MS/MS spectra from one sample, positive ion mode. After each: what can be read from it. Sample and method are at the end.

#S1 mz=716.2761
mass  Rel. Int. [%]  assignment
69.0341  3
85.0289  16  C4H5O2+
97.0285  11  C5H5O2+
99.0446  8  C5H7O2+
103.0392  16  C4H7O3+
109.0285  17  C6H5O2+
117.9054  4
127.0390  100  C6H7O3+
145.0494  64  C6H9O4+
163.0597  16  C6H11O5+
169.0498  7  C8H9O4+
187.0594  13
205.0706  7  C8H13O6+
244.1947  5
249.0749  7  C13H13O5+
253.0715  5  C12H13O6+
271.0806  21  C12H15O7+
280.9427  4
283.1584  4
289.0920  14  C12H17O8+
307.1024  9  C12H19O9+
337.0849  8  C23H13O3+
415.1226  15  C18H23O11+
433.1337  6  C18H25O12+
What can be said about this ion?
C32H46NO17+; most likely C32H42O17 as [M+NH4]+. No structure assigned. Retention time: 4.8 min.

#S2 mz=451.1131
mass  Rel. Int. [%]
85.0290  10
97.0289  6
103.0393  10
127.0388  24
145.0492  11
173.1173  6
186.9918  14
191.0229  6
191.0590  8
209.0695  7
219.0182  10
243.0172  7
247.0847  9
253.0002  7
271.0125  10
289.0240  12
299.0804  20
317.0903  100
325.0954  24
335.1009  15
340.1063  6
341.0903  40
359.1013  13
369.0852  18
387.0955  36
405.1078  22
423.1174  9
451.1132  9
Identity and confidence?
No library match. Tentative formulas, best first: C23H19N2O8+, score 0.63; C15H23N4O10S+, score 0.11. Top candidate: [M+H]+ of C23H18N2O8. Assuming C23H19N2O8+: main product ions: 423.1174 C22H19N2O7+, 405.1078 C22H17N2O6+, 145.0492 C6H9O4+, 127.0388 C6H7O3+, 103.0393 C4H7O3+, 97.0289 C5H5O2+, 85.0290 C4H5O2+. Precursor loses CH2O2 to 405.1078. Retention time: 4.8 min.

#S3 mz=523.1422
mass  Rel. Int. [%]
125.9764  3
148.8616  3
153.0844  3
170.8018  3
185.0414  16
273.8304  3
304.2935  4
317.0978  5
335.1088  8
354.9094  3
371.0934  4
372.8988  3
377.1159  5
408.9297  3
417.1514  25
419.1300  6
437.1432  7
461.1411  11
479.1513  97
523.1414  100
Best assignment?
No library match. Tentative formulas, best first: C19H27N2O15+, score 0.09. Retention time: 5.1 min.

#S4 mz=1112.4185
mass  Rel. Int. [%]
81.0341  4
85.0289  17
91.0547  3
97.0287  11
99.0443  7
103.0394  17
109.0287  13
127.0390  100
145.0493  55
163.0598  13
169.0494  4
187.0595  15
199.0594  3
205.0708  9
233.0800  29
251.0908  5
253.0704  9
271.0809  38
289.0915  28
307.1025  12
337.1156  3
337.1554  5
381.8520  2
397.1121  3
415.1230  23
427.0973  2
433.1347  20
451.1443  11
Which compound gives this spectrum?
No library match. Formula: undetermined. Fragments with one fitting formula: 109.0287 C6H5O2+, 103.0394 C4H7O3+, 99.0443 C5H7O2+, 97.0287 C5H5O2+, 85.0289 C4H5O2+. Retention time: 5.3 min.

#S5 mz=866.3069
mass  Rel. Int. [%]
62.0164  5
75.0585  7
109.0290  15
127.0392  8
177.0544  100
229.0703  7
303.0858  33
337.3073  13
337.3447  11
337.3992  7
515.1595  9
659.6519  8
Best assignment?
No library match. Formula: undetermined. Fragments with one fitting formula: 127.0392 C6H7O3+, 109.0290 C6H5O2+. Retention time: 6.2 min.

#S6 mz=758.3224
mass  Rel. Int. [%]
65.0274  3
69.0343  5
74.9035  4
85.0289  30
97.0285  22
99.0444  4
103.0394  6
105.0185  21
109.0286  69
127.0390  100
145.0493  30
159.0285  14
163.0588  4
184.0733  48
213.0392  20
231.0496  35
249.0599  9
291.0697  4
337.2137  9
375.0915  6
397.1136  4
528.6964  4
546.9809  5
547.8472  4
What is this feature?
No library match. Tentative formulas, best first: C35H52NO17+, score 0.64. Top candidate: [M+NH4]+ of C35H48O17. Assuming C35H52NO17+: fragments: 397.1136 C18H21O10+, 375.0915 C15H19O11+, 249.0599 C9H13O8+, 231.0496 C9H11O7+, 213.0392 C9H9O6+, 159.0285 C6H7O5+, 145.0493 C6H9O4+, 127.0390 C6H7O3+, 109.0286 C6H5O2+, 105.0185 C3H5O4+, 103.0394 C4H7O3+, 99.0444 C5H7O2+, 97.0285 C5H5O2+, 85.0289 C4H5O2+, 69.0343 C4H5O+. Retention time: 6.7 min.

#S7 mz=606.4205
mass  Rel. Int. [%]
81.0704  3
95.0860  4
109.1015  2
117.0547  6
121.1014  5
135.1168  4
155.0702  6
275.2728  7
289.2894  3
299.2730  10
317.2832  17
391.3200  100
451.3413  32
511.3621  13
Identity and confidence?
C31H60NO10+; most likely C31H56O10 as [M+NH4]+. No structure assigned. Some main peaks are unassigned, so the spectrum may be mixed. Retention time: 7.4 min.

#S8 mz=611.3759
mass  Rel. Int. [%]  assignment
91.0580  1
239.0951  1
355.0692  1
356.0713  2
431.3139  2  C25H44NaO4+
491.3337  20  C27H48NaO6+
551.3548  38  C29H52NaO8+
611.3757  100  C31H56NaO10+ precursor
What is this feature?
Best ion formula, uncertain: C31H56NaO10+. Retention time: 7.6 min.

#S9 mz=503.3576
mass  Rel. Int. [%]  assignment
67.0549  2
81.0704  5  C6H9+
83.0861  3
95.0859  5  C7H11+
97.1016  5  C7H13+
109.1014  4  C8H13+
111.1170  2
117.0546  2
129.0548  4
155.0702  28  C8H11O3+
273.2574  6  C20H33+
291.2679  11  C20H35O+
299.0617  3
365.3047  100  C23H41O3+
425.3257  65  C25H45O5+
What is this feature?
Best ion formula, uncertain: C27H51O8+. Retention time: 8.1 min.
Structure candidates for C27H50O8 [M+H]+, most likely first: CC(=O)OC(CCCCCCCCCCCC(C)C)CCC(CC(=O)OC(CO)CO)OC(C)=O, p=14% | 2-O-[(3r,9r)-3,9-bis(acetyloxy)eicosanoyl]-glycerol, CCCCCCCCCCCC(CCCCCC(CC(=O)OC(CO)CO)OC(C)=O)OC(C)=O, p=8% | CCCCCCCCCCCCCCC(O)CCC(CC(=O)OC(CO)COC(C)=O)OC(C)=O, p=6% | 1,3-dihydroxypropan-2-yl (3R,6S)-3,6-diacetyloxyicosanoate, CCCCCCCCCCCCCCC(CCC(CC(=O)OC(CO)CO)OC(C)=O)OC(C)=O, p=6% | 2-O-[(3r,8r)-3,8-bis(acetyloxy)eicosanoyl]-glycerol, CCCCCCCCCCCCC(CCCCC(CC(=O)OC(CO)CO)OC(C)=O)OC(C)=O, p=3% | none of these, p=63%

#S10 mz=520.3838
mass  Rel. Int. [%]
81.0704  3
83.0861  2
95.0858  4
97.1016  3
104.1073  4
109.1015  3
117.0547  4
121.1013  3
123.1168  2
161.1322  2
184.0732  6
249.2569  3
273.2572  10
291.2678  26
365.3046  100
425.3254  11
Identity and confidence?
C27H54NO8+; most likely C27H50O8 as [M+NH4]+. No structure assigned. Some main peaks are unassigned, so the spectrum may be mixed. Retention time: 8.1 min.

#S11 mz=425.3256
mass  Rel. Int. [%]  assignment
57.0342  4  C3H5O+
57.0706  4  C4H9+
67.0549  8  C5H7+
69.0705  5  C5H9+
71.0862  4
81.0340  13  C5H5O+
81.0704  13  C6H9+
83.0861  8  C6H11+
95.0859  15  C7H11+
97.1015  8  C7H13+
99.0444  5  C5H7O2+
103.0392  3
107.0858  2
109.1014  9  C8H13+
111.1169  4
117.0548  2
119.0857  3
121.1012  3
123.1168  5  C9H15+
129.0546  11  C6H9O3+
133.1013  3
137.1327  2
155.0701  100  C8H11O3+
161.1319  2
273.2573  4  C20H33+
291.2677  10  C20H35O+
365.3046  86  C23H41O3+
425.3255  47  C25H45O5+ precursor
Best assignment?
Best ion formula, uncertain: C25H45O5+. Retention time: 8.2 min.

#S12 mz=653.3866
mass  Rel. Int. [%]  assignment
119.0857  4  C9H11+
417.2977  3  C24H42NaO4+
473.3227  3  C27H46NaO5+
477.3174  7  C26H46NaO6+
533.3444  22  C29H50NaO7+
537.3393  10  C28H50NaO8+
593.3655  39  C31H54NaO9+
653.3861  100  C33H58NaO11+ precursor
Best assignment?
C33H58NaO11+; most likely C33H58O11 as [M+Na]+. No structure assigned. Retention time: 8.4 min.

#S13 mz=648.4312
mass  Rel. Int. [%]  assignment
57.0342  6  C3H5O+
81.0705  4  C6H9+
95.0860  4
109.1017  3
117.0547  100  C5H9O3+
121.1012  6  C9H13+
123.1168  2
131.0856  2
135.1169  4
159.0651  13  C7H11O4+
197.0806  2
275.2729  3
289.2884  4
299.2729  11  C22H35+
317.2836  35  C22H37O+
391.3201  8  C25H43O3+
433.3308  84
493.3524  9
553.3738  2
Annotation?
Best ion formula, uncertain: C33H62NO11+. This ion alone may not settle the call. Retention time: 8.4 min.

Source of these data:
Source: Canistrum seidelianum
Acquired on: Orbitrap Fusion
Sample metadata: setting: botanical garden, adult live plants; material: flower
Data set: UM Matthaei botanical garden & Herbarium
